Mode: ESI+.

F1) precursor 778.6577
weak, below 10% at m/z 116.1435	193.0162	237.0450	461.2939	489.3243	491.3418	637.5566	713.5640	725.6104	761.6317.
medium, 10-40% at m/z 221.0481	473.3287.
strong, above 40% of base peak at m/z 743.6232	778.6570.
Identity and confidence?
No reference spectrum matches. Formula: undetermined. Neutral losses: NH3 to 761.6317, H2O + NH3 to 743.6232. Small ions: 116.1435 C7H18N+. It comes off at 15.0 min.

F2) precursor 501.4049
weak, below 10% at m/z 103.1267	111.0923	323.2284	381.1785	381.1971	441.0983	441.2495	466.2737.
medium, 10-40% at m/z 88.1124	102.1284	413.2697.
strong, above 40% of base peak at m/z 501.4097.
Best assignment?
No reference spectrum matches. Formula: undetermined. Small ions: 111.0923 C6H11N2+, 102.1284 C6H16N+, 88.1124 C5H14N+. It comes off at 16.0 min.

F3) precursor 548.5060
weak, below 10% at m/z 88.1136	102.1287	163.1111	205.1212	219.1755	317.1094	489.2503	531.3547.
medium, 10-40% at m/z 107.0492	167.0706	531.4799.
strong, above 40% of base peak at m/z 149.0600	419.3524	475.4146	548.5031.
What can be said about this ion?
Likely Irganox 1076, CCCCCCCCCCCCCCCCCCOC(=O)CCc1cc(C(C)(C)C)c(O)c(C(C)(C)C)c1 or a close isomer (C35H62O3, [M+NH4]+). Likely class: Fatty Acyls. It comes off at 15.2 min.
Assigned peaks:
548.5031 C35H66NO3+ (precursor)
531.4799 C35H63O3+ (loss of NH3)
475.4146 C31H55O3+ (loss of C4H11N)
419.3524 C27H47O3+
167.0706 C9H11O3+
163.1111 C11H15O+
149.0600 C9H9O2+
107.0492 C7H7O+
Candidates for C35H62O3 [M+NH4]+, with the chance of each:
Irganox 1076, CCCCCCCCCCCCCCCCCCOC(=O)CCc1cc(C(C)(C)C)c(O)c(C(C)(C)C)c1 0.38
octadecyl 3-(2,3-ditert-butyl-4-hydroxyphenyl)propanoate, CCCCCCCCCCCCCCCCCCOC(=O)CCc1ccc(O)c(C(C)(C)C)c1C(C)(C)C 0.03
something else 0.59

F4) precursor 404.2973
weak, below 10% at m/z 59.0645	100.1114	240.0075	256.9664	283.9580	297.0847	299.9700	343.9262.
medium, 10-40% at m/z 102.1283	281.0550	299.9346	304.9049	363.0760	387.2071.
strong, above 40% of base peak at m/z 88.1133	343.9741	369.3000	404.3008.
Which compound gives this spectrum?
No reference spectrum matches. Formula: undetermined. Small ions: 102.1283 C6H16N+, 100.1114 C6H14N+, 88.1133 C5H14N+. It comes off at 16.2 min.

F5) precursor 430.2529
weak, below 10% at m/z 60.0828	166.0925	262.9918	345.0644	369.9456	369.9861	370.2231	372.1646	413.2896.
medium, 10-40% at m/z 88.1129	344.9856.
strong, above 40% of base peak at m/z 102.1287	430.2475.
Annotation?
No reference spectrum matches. Candidate ion formulas, none certain: C32H32N+ (score 0.10, explains 36%). Small ions: 102.1287 C6H16N+, 88.1129 C5H14N+. It comes off at 14.4 min.

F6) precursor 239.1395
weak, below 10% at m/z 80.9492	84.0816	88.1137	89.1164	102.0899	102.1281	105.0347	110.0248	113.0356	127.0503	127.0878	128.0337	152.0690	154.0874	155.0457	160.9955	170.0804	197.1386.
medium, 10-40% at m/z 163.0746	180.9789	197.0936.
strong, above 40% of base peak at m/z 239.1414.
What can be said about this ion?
Tentative composition C12H19N2O3+. The call may need more than this one scan. It comes off at 16.4 min.
Assigned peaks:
239.1414 C12H19N2O3+ (precursor)
197.0936 C9H13N2O3+ (loss of C3H6)
170.0804 C8H12NO3+ (loss of C4H7N)
163.0746 C10H11O2+ (loss of C2H8N2O)
155.0457 C6H7N2O3+ (loss of C6H12)
154.0874 C8H12NO2+ (loss of C4H7NO)
128.0337 C5H6NO3+
127.0878 C6H11N2O+
127.0503 C5H7N2O2+
113.0356 C4H5N2O2+
110.0248 C5H4NO2+
105.0347 C7H5O+
102.1281 C6H16N+
84.0816 C5H10N+
Candidates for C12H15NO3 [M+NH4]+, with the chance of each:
Carbofuran, CNC(=O)Oc1cccc2c1OC(C)(C)C2 0.23
something else 0.77

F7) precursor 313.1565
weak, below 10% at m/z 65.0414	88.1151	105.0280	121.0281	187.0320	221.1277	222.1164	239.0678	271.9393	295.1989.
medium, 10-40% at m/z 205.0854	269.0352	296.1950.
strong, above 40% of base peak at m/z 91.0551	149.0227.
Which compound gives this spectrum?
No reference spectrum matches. Candidate ion formulas, none certain: C16H26O4P+ (score 0.35, explains 52%); C18H21N2O3+ (score 0.13, explains 58%). Small ions: 91.0551 C7H7+. It comes off at 16.3 min.

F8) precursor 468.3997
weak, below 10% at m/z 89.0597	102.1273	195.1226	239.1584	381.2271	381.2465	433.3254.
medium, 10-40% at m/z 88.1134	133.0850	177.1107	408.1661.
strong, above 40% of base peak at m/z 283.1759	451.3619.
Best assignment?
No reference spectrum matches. Formula: undetermined. Small ions: 102.1273 C6H16N+, 89.0597 C4H9O2+. It comes off at 15.8 min.

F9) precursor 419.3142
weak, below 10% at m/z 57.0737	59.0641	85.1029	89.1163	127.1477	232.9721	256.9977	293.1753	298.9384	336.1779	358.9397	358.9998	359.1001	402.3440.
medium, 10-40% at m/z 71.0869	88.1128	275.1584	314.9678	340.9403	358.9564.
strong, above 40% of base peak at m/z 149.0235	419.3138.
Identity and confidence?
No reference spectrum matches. Formula: undetermined. Small ions: 127.1477 C9H19+, 88.1128 C5H14N+. It comes off at 15.6 min.

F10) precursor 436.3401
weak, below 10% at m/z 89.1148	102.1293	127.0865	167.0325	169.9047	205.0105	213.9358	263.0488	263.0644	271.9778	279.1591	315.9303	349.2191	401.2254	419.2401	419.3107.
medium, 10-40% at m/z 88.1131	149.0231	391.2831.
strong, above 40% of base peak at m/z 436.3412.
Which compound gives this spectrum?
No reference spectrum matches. Formula: undetermined. Neutral losses: C2H7N to 391.2831. Small ions: 88.1131 C5H14N+. It comes off at 14.3 min.

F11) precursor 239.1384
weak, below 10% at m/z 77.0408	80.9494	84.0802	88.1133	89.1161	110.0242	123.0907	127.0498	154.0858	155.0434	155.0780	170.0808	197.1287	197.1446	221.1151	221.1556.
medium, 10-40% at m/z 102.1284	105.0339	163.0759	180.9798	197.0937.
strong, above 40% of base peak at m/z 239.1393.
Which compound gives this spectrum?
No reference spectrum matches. Candidate ion formulas, none certain: C12H19N2O3+ (score 0.27, explains 63%). Neutral losses: C2H2O to 197.1287. Small ions: 127.0498 C5H7N2O2+, 110.0242 C5H4NO2+, 102.1284 C6H16N+, 88.1133 C5H14N+, 84.0802 C5H10N+. It comes off at 15.4 min.

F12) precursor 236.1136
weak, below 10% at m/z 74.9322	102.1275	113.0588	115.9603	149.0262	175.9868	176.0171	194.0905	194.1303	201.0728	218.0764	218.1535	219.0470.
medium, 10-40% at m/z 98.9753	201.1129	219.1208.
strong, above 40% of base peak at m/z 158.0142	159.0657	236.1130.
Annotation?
Likely triacetin, CC(=O)OCC(COC(C)=O)OC(C)=O or a close isomer (C9H14O6, [M+NH4]+). It comes off at 15.7 min.

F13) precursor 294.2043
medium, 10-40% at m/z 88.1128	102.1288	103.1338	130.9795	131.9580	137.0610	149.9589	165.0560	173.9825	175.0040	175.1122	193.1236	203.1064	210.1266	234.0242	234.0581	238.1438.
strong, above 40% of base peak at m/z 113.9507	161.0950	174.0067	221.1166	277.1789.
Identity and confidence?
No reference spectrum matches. Formula: undetermined. Neutral losses: NH3 to 277.1789. Small ions: 102.1288 C6H16N+, 88.1128 C5H14N+. It comes off at 15.5 min.

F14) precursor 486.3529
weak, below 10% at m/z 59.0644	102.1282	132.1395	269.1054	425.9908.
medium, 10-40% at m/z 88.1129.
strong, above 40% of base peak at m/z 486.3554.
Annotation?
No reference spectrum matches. Formula: undetermined. Small ions: 102.1282 C6H16N+, 88.1129 C5H14N+. It comes off at 14.6 min.

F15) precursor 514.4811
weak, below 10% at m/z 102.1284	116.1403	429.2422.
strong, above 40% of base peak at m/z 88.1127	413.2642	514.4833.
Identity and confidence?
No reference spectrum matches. Formula: undetermined. Small ions: 102.1284 C6H16N+, 88.1127 C5H14N+. It comes off at 14.7 min.

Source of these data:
Species: Mus musculus
This injection: genotype: db/db; health: diabetic; enos background: +/+; material: plasma
Study: Metabolomics Workbench ST000672 - GNPS - Diabetic Microvascular Plasma/Tissue Comparison (part II)
Tags: Metabolomics Workbench, ST000672, MS analysis
MassIVE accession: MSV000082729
